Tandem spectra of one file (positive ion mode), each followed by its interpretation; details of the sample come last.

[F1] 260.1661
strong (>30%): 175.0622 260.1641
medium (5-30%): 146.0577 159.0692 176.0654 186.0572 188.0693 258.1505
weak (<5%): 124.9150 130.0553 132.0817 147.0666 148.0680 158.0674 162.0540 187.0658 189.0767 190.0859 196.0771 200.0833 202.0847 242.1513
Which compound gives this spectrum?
Likely calcium adduct ion: CaC15H26N+. (p = 0.53). RT 4.6 min.

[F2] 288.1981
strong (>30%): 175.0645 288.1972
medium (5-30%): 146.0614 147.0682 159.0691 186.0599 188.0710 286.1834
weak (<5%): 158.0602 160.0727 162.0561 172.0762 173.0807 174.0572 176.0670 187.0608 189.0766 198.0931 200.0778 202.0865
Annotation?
Likely calcium adduct ion: CaC17H30N+. (p = 0.56). RT 4.6 min.

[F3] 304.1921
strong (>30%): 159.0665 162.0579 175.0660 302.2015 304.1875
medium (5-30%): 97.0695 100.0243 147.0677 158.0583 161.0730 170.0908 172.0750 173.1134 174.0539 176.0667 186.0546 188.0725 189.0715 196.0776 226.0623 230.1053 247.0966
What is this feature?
Ion formula probably C18H26NO3+. This scan alone may not settle the call. Some main peaks are unassigned, so the spectrum may be mixed. RT 4.6 min.

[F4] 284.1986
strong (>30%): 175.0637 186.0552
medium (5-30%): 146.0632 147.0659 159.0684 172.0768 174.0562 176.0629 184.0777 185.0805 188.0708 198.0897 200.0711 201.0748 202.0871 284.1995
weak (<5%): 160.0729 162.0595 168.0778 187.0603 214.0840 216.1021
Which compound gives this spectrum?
Likely calcium adduct ion: CaC13H30N3O+. (p = 0.91). RT 4.7 min.

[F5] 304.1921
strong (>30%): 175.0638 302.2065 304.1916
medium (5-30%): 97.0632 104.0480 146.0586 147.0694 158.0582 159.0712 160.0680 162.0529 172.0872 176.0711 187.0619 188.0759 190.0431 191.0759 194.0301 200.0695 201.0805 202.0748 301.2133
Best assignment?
Ion formula probably C18H26NO3+. RT 4.7 min.

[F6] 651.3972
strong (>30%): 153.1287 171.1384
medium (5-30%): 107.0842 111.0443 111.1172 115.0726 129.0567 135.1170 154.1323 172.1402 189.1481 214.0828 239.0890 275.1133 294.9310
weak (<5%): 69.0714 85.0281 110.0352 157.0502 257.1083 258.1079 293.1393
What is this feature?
[M+H]+ of C32H58O13; a weak lead is Rha-Rha-C10-C10, CCCCCCCC(CC(=O)O)OC(=O)CC(CCCCCCC)OC1OC(C)C(O)C(O)C1OC1OC(C)C(O)C(O)C1O or something close to it. (p = 0.60). RT 4.7 min.
Annotated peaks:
  85.0281 = C4H5O2+
  107.0842 = C8H11+
  111.0443 = C6H7O2+
  111.1172 = C8H15+
  135.1170 = C10H15+
  153.1287 = C10H17O+
  171.1384 = C10H19O2+
  189.1481 = C10H21O3+
  239.0890 = C12H15O5+
  275.1133 = C12H19O7+
  293.1393 = C16H21O5+
Candidates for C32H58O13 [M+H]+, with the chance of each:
  60% Rha-Rha-C10-C10, CCCCCCCC(CC(=O)O)OC(=O)CC(CCCCCCC)OC1OC(C)C(O)C(O)C1OC1OC(C)C(O)C(O)C1O
  12% CCCCCCCC(CC(=O)O)OC(=O)CC(CCCCCCC)OC1OC(C)C(O)C(OC2OC(C)C(O)C(O)C2O)C1O
  28% something else

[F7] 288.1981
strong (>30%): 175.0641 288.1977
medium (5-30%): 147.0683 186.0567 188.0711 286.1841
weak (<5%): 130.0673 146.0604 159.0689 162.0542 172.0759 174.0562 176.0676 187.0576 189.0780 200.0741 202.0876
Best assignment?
Likely calcium adduct ion: CaC17H30N+. (p = 0.56). RT 4.7 min.

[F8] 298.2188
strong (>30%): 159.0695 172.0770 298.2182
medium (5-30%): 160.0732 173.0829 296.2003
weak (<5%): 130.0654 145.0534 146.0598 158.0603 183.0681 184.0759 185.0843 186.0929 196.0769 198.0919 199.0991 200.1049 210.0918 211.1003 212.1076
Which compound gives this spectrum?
[M+H]+ of C20H27NO; a weak lead is CCCCCCCCC=CCc1cc(=O)c2ccccc2[nH]1 or something close to it. Class: Quinolines and derivatives. (p = 0.52). RT 4.7 min.
Annotated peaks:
  158.0603 = C10H8NO+
  172.0770 = C11H10NO+
  184.0759 = C12H10NO+
  186.0929 = C12H12NO+
  198.0919 = C13H12NO+
  298.2182 = C20H28NO+ precursor
Candidates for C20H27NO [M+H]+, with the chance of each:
  52% CCCCCCCCC=CCc1cc(=O)c2ccccc2[nH]1
  6% 2-[(E)-dec-1-enyl]-1-methylquinolin-4-one, CCCCCCCCC=Cc1cc(=O)c2ccccc2n1C
  4% 2-octyl-1-prop-1-enylquinolin-4-one, CC=Cn1c(CCCCCCCC)cc(=O)c2ccccc21
  38% something else

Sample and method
Organism or sample type: Pseudomonas aeruginosa
Acquired on: microTOF LC
Study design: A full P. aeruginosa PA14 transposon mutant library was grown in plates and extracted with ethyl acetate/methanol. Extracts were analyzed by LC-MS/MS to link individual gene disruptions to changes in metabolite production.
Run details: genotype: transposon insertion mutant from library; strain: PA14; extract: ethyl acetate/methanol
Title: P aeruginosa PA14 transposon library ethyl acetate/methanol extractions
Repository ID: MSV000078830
